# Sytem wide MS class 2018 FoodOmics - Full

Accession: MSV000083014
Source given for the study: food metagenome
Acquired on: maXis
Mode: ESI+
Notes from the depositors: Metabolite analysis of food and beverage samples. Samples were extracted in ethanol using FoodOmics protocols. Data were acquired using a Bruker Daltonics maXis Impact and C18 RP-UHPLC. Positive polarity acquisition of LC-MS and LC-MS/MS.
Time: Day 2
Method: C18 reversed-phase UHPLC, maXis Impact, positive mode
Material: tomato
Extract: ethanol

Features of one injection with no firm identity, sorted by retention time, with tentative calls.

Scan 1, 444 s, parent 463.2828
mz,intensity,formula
81.0712,5,
95.0861,9,C7H11+
98.9848,12,H4O4P+
121.1015,4,C9H13+
127.0152,13,C2H8O4P+
155.0112,11,C3H8O5P+
183.0437,7,C12H7O2+
201.0518,6,
263.2386,5,C18H31O+
337.2744,100,C21H37O3+ (C2H7O4P lost)
338.2778,23,
Tentatively CCCCCC=CCC=CCCCCCCCC(=O)OCC(O)COP(=O)(O)OCC or a related isomer (C23H43O7P, [M+H]+). Class: Glycerophospholipids. Confidence 0.53.
Possible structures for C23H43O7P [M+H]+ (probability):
- CCCCCC=CCC=CCCCCCCCC(=O)OCC(O)COP(=O)(O)OCC 0.41
- CCCCCC=CCC=CCCCCCCCC(=O)OC(CO)COP(=O)(O)OCC (in silico) 0.05
- other 0.54

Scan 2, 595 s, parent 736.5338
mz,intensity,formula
164.0080,1,C6H5NaO4+•
482.3114,1,
575.4927,1,
597.4795,1,C38H63NO4+•
736.5345,100,C40H75NNaO9+ (precursor)
Best ion formula, uncertain: C40H75NNaO9+. A better scan would help confirm this. Confidence 0.82.

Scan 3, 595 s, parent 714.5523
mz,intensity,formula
250.2537,12,C17H32N+
262.2538,100,C18H32N+
263.2569,22,
272.2589,5,C16H34NO2+
280.2634,14,C18H34NO+
504.4813,5,C33H62NO2+
516.4777,19,C34H62NO2+ (C6H14O7 lost)
517.4829,9,
518.4874,5,
534.4873,15,
535.4924,7,
575.5057,11,C37H67O4+ (C3H9NO5 lost)
576.5085,4,
696.5430,7,C40H74NO8+ (H2O lost)
Tentatively the lipid HexCer 34:2;O3 (C40H75NO9, [M+H]+). Confidence 0.53.

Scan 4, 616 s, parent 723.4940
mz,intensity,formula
95.0858,7,C7H11+
109.1004,8,
148.9978,100,C2H7NaO4P+
167.0077,10,C2H9NaO5P+
239.2351,8,
337.2743,5,C21H37O3+
465.2372,8,C23H39NaO6P+
466.2337,5,
467.2530,11,C23H41NaO6P+
573.4886,14,
574.4918,5,
575.5048,29,
576.5073,12,
595.4669,30,
596.4674,12,
597.4855,32,
598.4922,26,
599.5018,19,C37H68NaO4+ (C2H5O4P lost)
600.5078,8,
720.4639,6,
721.4805,36,
723.4927,48,C39H73NaO8P+ (precursor)
Tentatively 1-palmitoyl-2-linoleoyl-glycero-3-phosphoethanol, CCCCCC=CCC=CCCCCCCCC(=O)OC(COC(=O)CCCCCCCCCCCCCCC)COP(=O)(O)OCC or a related isomer (C39H73O8P, [M+Na]+). Confidence 0.57.

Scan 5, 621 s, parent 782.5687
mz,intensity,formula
125.0003,4,C2H6O4P+
146.9828,5,
184.0748,100,C5H15NO4P+
185.0750,4,
216.9229,5,
597.4823,5,
598.4838,5,
721.4801,8,
779.5513,8,
780.5535,12,
782.5670,12,C44H81NO8P+ (precursor)
Best ion formula, uncertain: C44H81NO8P+. Confidence 0.70.

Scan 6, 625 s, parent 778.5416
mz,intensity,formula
125.0010,5,C2H6O4P+
146.9806,11,
148.9995,9,C4H6O4P+
184.0742,100,C5H15NO4P+
185.0792,9,
200.9503,6,
335.2589,17,C21H35O3+
337.2742,23,C21H37O3+
597.4915,6,C39H65O4+ (C5H12NO4P lost)
651.4606,26,
652.4651,8,
719.4677,6,C41H68O8P+ (C3H9N lost)
721.4777,6,
775.5267,7,
778.5453,7,C44H77NO8P+ (precursor)
Likely formula C44H76NO8P ([M+H]+, ion C44H77NO8P+). Confidence 0.88.

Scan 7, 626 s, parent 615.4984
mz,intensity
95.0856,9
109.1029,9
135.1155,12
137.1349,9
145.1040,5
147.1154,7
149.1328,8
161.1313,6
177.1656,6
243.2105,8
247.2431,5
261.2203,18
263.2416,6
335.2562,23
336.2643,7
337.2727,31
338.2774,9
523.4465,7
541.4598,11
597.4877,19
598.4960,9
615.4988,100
The ion is C39H67O5+. A better scan would help confirm this.

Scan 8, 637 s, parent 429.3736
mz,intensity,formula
135.0791,10,
137.0963,5,C9H13O+
139.0758,5,C8H11O2+
149.0951,10,
163.1145,12,
165.0914,100,C10H13O2+
166.0933,8,
173.1373,5,
175.1138,9,
177.0911,18,C11H13O2+
177.1267,7,
184.8903,5,
189.1291,4,
191.1065,19,C12H15O2+
205.1260,12,
219.1412,8,
226.9484,6,
233.1535,6,C15H21O2+ (C14H28 lost)
289.2218,4,
411.3621,6,C29H47O+ (H2O lost)
429.3713,19,C29H49O2+ (precursor)
The ion is C29H49O2+. A better scan would help confirm this. Confidence 0.94.
Possible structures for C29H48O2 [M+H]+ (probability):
- C=C(C)CCCC(C)CCCC(C)CCCC1(C)CCc2c(C)c(O)c(C)c(C)c2O1 0.30
- C=C(C)C(CCC(C)CCCC(C)C)CCC1(C)CCc2c(C)c(O)c(C)c(C)c2O1 0.03
- other 0.67
